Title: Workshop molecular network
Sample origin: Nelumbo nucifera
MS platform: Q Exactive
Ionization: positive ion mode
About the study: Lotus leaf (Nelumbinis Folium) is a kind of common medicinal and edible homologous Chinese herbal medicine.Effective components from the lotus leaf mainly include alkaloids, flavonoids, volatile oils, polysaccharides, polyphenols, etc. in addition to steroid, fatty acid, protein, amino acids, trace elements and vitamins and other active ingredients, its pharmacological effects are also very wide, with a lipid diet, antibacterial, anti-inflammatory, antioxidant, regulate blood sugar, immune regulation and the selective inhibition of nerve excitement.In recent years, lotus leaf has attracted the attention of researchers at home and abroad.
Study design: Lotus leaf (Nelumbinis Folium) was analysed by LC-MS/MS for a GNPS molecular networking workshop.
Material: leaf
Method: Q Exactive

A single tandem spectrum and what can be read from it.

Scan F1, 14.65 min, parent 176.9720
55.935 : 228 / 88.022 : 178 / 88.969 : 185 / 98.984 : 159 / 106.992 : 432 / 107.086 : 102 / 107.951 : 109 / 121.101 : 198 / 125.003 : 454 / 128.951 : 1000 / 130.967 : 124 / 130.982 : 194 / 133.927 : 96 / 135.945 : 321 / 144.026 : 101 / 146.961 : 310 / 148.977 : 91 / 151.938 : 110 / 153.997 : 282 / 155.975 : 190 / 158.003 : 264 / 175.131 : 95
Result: Reads as inorganic or metal-containing ion. Estimated probability 0.65.
